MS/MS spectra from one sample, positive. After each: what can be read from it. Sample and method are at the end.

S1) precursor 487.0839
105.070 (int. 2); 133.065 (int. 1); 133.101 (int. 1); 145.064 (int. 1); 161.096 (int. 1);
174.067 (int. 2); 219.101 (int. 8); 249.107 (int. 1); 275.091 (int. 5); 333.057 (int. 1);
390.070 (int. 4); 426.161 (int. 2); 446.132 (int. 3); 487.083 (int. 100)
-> Best ion formula, uncertain: C21H20NaO12+. Estimated probability 0.84. Retention time: 4.4 min.
Peak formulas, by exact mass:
  m/z 487.083 precursor
  m/z 333.057 C14H14NaO8+
  m/z 275.091 C15H15O5+
  m/z 219.101 C13H15O3+
  m/z 174.067 C11H10O2+•
  m/z 161.096 C11H13O+
  m/z 145.064 C10H9O+
  m/z 133.101 C10H13+
  m/z 133.065 C9H9O+
  m/z 105.070 C8H9+

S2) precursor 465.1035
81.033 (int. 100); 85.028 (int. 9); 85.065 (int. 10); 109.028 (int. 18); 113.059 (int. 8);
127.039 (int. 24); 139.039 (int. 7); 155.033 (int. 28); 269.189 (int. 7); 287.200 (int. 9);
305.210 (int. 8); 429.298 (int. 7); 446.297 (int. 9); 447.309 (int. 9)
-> Best ion formula, uncertain: C21H21O12+. Estimated probability 0.56. Retention time: 4.4 min.
Peak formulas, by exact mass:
  m/z 155.033 C7H7O4+
  m/z 139.039 C7H7O3+
  m/z 127.039 C6H7O3+
  m/z 113.059 C6H9O2+
  m/z 109.028 C6H5O2+
  m/z 85.065 C5H9O+
  m/z 85.028 C4H5O2+
  m/z 81.033 C5H5O+

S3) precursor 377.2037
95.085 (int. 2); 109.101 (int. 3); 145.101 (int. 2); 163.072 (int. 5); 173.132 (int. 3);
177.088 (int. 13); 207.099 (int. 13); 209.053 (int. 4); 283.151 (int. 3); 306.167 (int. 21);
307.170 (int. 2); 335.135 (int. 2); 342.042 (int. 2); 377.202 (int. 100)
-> Fragments with one fitting formula: 173.132 C13H17+, 145.101 C11H13+, 109.101 C8H13+, 95.085 C7H11+. No confident formula. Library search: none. Retention time: 4.4 min.

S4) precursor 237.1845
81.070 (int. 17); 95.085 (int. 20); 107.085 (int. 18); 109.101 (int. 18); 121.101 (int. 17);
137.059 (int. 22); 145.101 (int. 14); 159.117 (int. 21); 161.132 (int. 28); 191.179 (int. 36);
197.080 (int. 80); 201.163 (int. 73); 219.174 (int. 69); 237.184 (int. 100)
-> Ion formula C15H25O2+; adduct and structure open. Estimated probability 1.00. Retention time: 4.4 min.
Peak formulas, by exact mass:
  m/z 237.184 precursor
  m/z 219.174 C15H23O+ (H2O lost)
  m/z 201.163 C15H21+ (2 H2O lost)
  m/z 191.179 C14H23+ (CH2O2 lost)
  m/z 161.132 C12H17+ (C3H8O2 lost)
  m/z 159.117 C12H15+ (C3H10O2 lost)
  m/z 137.059 C8H9O2+
  m/z 121.101 C9H13+
  m/z 109.101 C8H13+
  m/z 107.085 C8H11+
  m/z 95.085 C7H11+
  m/z 81.070 C6H9+

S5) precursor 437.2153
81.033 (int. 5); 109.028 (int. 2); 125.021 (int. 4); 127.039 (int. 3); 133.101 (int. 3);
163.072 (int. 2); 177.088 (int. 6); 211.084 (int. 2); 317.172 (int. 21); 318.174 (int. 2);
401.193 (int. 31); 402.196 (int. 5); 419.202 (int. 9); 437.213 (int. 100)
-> Likely Tentoxin, CC(C)CC1NC(=O)C(C)N(C)C(=O)CNC(=O)C(=Cc2ccccc2)N(C)C1=O or a close isomer (C22H30N4O4, [M+Na]+). This scan alone may not settle the call. Estimated probability 0.75. Retention time: 4.5 min.
Peak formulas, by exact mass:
  m/z 437.213 precursor
  m/z 317.172 C17H26NaO4+
  m/z 211.084 C11H12N2NaO+
  m/z 177.088 C9H14NaO2+
  m/z 163.072 C8H12NaO2+
  m/z 133.101 C10H13+
  m/z 127.039 C6H7O3+
  m/z 125.021 C4H6NaO3+
  m/z 109.028 C6H5O2+
  m/z 81.033 C5H5O+
Candidates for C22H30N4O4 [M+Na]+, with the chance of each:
  Tentoxin, CC(C)CC1NC(=O)C(C)N(C)C(=O)CNC(=O)C(=Cc2ccccc2)N(C)C1=O 75%
  none of these 25%

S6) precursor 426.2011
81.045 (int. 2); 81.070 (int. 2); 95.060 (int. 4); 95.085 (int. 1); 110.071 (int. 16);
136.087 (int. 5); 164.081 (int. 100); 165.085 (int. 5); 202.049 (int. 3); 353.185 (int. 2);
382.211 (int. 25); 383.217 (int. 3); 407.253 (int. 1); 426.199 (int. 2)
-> Losses from the precursor: CO2 to 382.211. Tentative formulas, best first: C23H28N3O5+ 0.68. Top candidate: [M+H]+ of C23H27N3O5. If C23H28N3O5+: assigned ions: 382.211 C22H28N3O3+, 164.081 C8H10N3O+, 136.087 C7H10N3+, 110.071 C5H8N3+. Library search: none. Retention time: 4.5 min.

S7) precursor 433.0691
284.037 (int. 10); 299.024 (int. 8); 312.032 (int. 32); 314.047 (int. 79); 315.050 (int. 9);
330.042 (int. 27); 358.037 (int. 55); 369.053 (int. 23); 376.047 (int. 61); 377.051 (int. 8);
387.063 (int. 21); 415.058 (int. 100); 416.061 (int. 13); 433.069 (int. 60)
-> Reads as iron adduct ion (FeC18H21N2O7+). Estimated probability 0.57. Retention time: 4.5 min.

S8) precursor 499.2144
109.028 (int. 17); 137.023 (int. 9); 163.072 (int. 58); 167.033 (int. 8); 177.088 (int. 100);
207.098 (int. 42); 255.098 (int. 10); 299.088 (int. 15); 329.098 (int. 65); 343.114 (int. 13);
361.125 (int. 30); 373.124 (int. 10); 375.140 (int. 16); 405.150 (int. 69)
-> Likely formula C22H36O11 ([M+Na]+, ion C22H36NaO11+). This ion alone may not settle the call. Estimated probability 0.71. Retention time: 4.5 min.
Peak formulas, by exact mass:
  m/z 207.098 C10H16NaO3+
  m/z 177.088 C9H14NaO2+
  m/z 167.033 C8H7O4+
  m/z 163.072 C8H12NaO2+
  m/z 137.023 C7H5O3+
  m/z 109.028 C6H5O2+

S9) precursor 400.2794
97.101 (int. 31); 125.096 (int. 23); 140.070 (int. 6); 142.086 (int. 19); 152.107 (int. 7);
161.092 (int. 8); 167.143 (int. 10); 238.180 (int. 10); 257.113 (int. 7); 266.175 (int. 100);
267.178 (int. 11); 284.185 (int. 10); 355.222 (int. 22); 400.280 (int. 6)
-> Losses from the precursor: C2H7N to 355.222. Fragments with one fitting formula: 167.143 C11H19O+, 161.092 C6H13N2O3+, 152.107 C9H14NO+, 142.086 C7H12NO2+, 140.070 C7H10NO2+, 125.096 C8H13O+, 97.101 C7H13+. Tentative formulas, best first: C20H38N3O5+ 0.43. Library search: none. Retention time: 4.5 min.

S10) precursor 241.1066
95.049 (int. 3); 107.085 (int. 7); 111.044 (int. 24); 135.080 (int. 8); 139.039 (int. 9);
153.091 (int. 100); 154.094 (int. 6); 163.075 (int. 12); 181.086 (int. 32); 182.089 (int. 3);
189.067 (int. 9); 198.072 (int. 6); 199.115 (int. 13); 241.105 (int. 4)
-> Likely formula C12H16O5 ([M+H]+, ion C12H17O5+). Estimated probability 0.89. Retention time: 4.5 min.
Peak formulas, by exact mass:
  m/z 241.105 precursor
  m/z 181.086 C10H13O3+ (C2H4O2 lost)
  m/z 163.075 C10H11O2+ (C2H6O3 lost)
  m/z 153.091 C9H13O2+ (C3H4O3 lost)
  m/z 139.039 C7H7O3+
  m/z 135.080 C9H11O+
  m/z 111.044 C6H7O2+
  m/z 107.085 C8H11+

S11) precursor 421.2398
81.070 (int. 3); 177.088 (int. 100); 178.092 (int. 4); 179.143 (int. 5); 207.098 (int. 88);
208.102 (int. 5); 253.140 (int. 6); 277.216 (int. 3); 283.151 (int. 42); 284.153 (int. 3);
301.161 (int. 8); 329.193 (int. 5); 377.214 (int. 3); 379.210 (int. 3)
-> [M+H]+ of C16H32N6O7, probably COCOCN(COC)c1nc(N(COC)COC)nc(N(COC)COC)n1. Likely class: Organonitrogen compounds. Estimated probability 0.75. Retention time: 4.5 min.
Peak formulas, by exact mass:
  m/z 329.193 C13H25N6O4+ (C3H8O3 lost)
  m/z 301.161 C11H21N6O4+
  m/z 253.140 C9H21N2O6+
  m/z 207.098 C8H11N6O+
  m/z 179.143 C12H19O+
  m/z 177.088 C7H9N6+
Candidates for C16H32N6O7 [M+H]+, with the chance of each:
  COCOCN(COC)c1nc(N(COC)COC)nc(N(COC)COC)n1 75%
  none of these 25%

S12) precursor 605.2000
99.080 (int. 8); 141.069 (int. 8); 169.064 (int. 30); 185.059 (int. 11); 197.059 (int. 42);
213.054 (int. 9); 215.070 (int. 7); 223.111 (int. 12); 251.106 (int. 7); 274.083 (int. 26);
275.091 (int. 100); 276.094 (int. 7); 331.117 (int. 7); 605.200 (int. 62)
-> Tentative formulas, best first: C33H33O11+ 0.73. Top candidate: [M+H]+ of C33H32O11. If C33H33O11+: main product ions: 331.117 C18H19O6+, 275.091 C15H15O5+, 251.106 C17H15O2+, 223.111 C16H15O+, 215.070 C13H11O3+, 213.054 C13H9O3+, 197.059 C13H9O2+, 185.059 C12H9O2+, 169.064 C12H9O+, 141.069 C11H9+, 99.080 C6H11O+. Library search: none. Retention time: 4.5 min.

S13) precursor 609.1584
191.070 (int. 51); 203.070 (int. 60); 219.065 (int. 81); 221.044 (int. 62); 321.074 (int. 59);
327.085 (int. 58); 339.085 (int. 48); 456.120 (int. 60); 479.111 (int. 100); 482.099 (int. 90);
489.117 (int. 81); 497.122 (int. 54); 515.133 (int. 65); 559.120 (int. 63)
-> Best ion formula, uncertain: C31H29O13+. Estimated probability 0.90. Retention time: 4.5 min.
Peak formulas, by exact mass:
  m/z 515.133 C29H23O9+ (C2H6O4 lost)
  m/z 497.122 C29H21O8+
  m/z 489.117 C27H21O9+
  m/z 482.099 C28H18O8+•
  m/z 479.111 C29H19O7+
  m/z 456.120 C27H20O7+•
  m/z 339.085 C19H15O6+
  m/z 327.085 C18H15O6+
  m/z 321.074 C19H13O5+
  m/z 221.044 C11H9O5+
  m/z 219.065 C12H11O4+
  m/z 203.070 C12H11O3+
  m/z 191.070 C11H11O3+

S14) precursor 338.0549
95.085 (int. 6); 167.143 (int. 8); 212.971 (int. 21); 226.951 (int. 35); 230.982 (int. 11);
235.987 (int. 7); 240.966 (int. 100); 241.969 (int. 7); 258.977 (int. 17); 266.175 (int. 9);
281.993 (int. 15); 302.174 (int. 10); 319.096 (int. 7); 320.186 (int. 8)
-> Reads as inorganic or metal-containing ion. Estimated probability 0.80. Retention time: 4.6 min.

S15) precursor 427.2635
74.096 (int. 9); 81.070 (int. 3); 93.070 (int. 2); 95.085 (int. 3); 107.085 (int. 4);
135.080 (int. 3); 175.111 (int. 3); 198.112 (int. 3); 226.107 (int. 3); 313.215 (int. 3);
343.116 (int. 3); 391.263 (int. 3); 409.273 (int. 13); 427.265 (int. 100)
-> Fragments with one fitting formula: 135.080 C9H11O+, 107.085 C8H11+, 95.085 C7H11+, 93.070 C7H9+, 81.070 C6H9+, 74.096 C4H12N+. No confident formula. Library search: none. Retention time: 4.6 min.

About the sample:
Sample origin: Alternaria
MS platform: Q Exactive
Run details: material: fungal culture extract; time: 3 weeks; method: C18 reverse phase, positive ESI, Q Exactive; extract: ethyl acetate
Study: Chemical and Genetic Fungal Diversity
Keywords: LCMS, ALTERNARIA
